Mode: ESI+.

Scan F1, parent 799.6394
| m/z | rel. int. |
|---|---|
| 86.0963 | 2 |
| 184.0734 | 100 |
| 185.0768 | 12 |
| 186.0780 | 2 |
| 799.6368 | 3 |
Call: Lipid PC O-38:3 (C46H88NO7P, [M+H]+); chains and positions are not fixed. The selected precursor is its M+1 isotope peak.

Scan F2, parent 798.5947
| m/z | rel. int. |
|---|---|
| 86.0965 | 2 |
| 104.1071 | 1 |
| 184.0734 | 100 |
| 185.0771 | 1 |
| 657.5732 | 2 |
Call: Tentative composition C45H83NO8P+.

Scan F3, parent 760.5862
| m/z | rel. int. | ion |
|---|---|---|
| 86.0964 | 2 |  |
| 184.0734 | 100 | C5H15NO4P+ |
| 185.0768 | 9 |  |
Call: Likely the lipid PC 34:1 (C42H82NO8P, [M+H]+).

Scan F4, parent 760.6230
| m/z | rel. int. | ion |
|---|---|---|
| 86.0964 | 2 |  |
| 184.0735 | 100 | C5H15NO4P+ |
Call: Lipid PC O-35:1 (C43H86NO7P, [M+H]+); chains and positions are not fixed.

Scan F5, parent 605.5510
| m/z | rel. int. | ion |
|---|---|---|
| 54.9301 | 5 |  |
| 57.0702 | 6 | C4H9+ |
| 67.0541 | 5 | C5H7+ |
| 71.0856 | 5 | C5H11+ |
| 81.0700 | 9 | C6H9+ |
| 95.0856 | 9 | C7H11+ |
| 97.1013 | 9 | C7H13+ |
| 109.1014 | 7 | C8H13+ |
| 123.1168 | 5 | C9H15+ |
| 134.1241 | 5 |  |
| 265.2533 | 7 | C18H33O+ |
| 301.3440 | 7 |  |
| 432.8707 | 6 |  |
| 466.1171 | 6 |  |
| 605.5502 | 100 | precursor |
Call: Tentative composition C39H73O4+.

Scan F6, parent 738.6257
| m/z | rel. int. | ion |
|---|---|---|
| 60.0443 | 1 |  |
| 62.8857 | 1 |  |
| 63.9846 | 2 |  |
| 117.9651 | 2 |  |
| 236.2374 | 11 | C16H30N+ |
| 252.2684 | 7 | C17H34N+ |
| 264.2686 | 100 | C18H34N+ |
| 282.2798 | 2 |  |
| 292.3001 | 3 |  |
| 536.0148 | 2 |  |
| 546.5565 | 3 |  |
| 558.5583 | 9 |  |
| 560.5726 | 6 |  |
| 576.5705 | 7 | C38H74NO2+ |
| 615.9877 | 2 |  |
| 738.6196 | 10 | precursor |
Call: Likely the lipid HexCer 38:1;O2 (C44H85NO8, [M+H-H2O]+).

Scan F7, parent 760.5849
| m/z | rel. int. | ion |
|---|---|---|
| 86.0965 | 2 |  |
| 184.0735 | 100 | C5H15NO4P+ |
| 760.5927 | 2 | precursor |
Call: C42H83NO8P+; most likely C42H82NO8P as [M+H]+. No structure assigned. Class: Glycerophospholipids. A better scan would help confirm this.

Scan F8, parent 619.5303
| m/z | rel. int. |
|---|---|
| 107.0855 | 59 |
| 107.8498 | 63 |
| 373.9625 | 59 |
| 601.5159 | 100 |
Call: Tentative composition C39H71O5+.

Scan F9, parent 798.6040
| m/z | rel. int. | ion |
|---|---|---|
| 86.0965 | 2 |  |
| 184.0735 | 100 | C5H15NO4P+ |
| 657.5820 | 4 |  |
Call: Tentative composition C45H85NO8P+.

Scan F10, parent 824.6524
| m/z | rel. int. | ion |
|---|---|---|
| 66.2115 | 2 |  |
| 91.3667 | 5 |  |
| 93.2293 | 2 |  |
| 111.3762 | 2 |  |
| 184.0736 | 100 | C5H15NO4P+ |
| 551.2432 | 2 |  |
| 568.6434 | 2 |  |
Call: C48H91NO7P+; most likely C48H90NO7P as [M+H]+. No structure assigned. Class: Glycerophospholipids.

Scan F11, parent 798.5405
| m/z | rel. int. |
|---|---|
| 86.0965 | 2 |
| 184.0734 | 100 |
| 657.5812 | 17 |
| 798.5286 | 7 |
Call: Tentative composition C42H82KNO8P+. This ion alone may not settle the call.

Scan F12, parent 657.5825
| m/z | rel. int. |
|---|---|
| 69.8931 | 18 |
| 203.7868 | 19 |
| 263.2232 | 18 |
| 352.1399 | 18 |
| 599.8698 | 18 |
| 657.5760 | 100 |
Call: Likely inorganic or metal-containing ion.

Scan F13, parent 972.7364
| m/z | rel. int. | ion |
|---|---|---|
| 109.8471 | 6 |  |
| 136.0086 | 7 |  |
| 184.1594 | 7 |  |
| 264.2682 | 100 | C18H34N+ |
| 282.2783 | 9 | C18H36NO+ |
| 379.7890 | 7 |  |
| 612.6083 | 10 | C42H78NO+ |
| 630.6133 | 50 |  |
| 676.5463 | 8 |  |
| 703.1362 | 7 |  |
| 821.9500 | 9 |  |
| 900.8394 | 8 |  |
Call: Tentative composition C54H102NO13+. This ion alone may not settle the call.

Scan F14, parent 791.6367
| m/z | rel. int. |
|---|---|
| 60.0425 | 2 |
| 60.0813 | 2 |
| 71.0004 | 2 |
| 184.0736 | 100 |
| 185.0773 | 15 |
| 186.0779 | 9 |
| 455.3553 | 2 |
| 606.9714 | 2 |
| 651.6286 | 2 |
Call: Composition C44H89NO8P+; not identified further. Class: Glycerophospholipids. The selected precursor is its M+1 isotope peak.

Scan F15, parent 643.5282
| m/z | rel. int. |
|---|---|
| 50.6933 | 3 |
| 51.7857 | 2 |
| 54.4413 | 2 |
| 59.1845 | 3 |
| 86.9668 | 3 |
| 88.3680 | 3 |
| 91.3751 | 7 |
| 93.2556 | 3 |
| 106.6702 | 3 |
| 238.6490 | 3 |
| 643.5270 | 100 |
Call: Composition C39H72NaO5+; not identified further. This ion alone may not settle the call.

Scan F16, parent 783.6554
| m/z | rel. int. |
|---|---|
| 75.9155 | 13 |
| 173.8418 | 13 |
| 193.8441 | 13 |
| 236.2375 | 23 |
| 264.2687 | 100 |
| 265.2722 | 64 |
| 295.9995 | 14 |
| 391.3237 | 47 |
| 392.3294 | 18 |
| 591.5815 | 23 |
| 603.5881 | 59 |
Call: Likely the lipid HexCer 40:2;O2 (C46H87NO8, [M+H]+). The selected precursor is its M+1 isotope peak.

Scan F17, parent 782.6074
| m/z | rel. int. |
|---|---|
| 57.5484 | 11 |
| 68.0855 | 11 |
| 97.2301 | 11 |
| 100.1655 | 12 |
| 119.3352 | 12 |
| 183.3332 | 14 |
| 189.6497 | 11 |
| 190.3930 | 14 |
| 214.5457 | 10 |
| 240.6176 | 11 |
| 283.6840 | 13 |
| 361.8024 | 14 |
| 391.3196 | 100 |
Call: Tentative composition C45H85NO7P+. Much of the strong signal is not assigned to this ion.

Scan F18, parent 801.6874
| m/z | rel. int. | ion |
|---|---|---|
| 86.0964 | 2 |  |
| 184.0735 | 100 | C5H15NO4P+ |
| 660.5987 | 1 |  |
Call: Likely the lipid SM 41:1;O2 (C46H93N2O6P, [M+H]+).

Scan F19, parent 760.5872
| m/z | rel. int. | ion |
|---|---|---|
| 58.7485 | 2 |  |
| 59.0495 | 3 |  |
| 59.2400 | 2 |  |
| 91.3745 | 4 |  |
| 178.3362 | 3 |  |
| 182.4508 | 3 |  |
| 184.0735 | 100 | C5H15NO4P+ |
| 372.2379 | 3 |  |
Call: C42H83NO8P+; most likely C42H82NO8P as [M+H]+. No structure assigned. Class: Glycerophospholipids.

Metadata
Species: Homo sapiens
Mass spectrometer: Thermo Q Exactive Orbitrap
Strain: LNCaP AI
Method: positive polarity, reversed-phase C18
Material: LNCaP AI cells
Extract: butanol-methanol (1:1)
This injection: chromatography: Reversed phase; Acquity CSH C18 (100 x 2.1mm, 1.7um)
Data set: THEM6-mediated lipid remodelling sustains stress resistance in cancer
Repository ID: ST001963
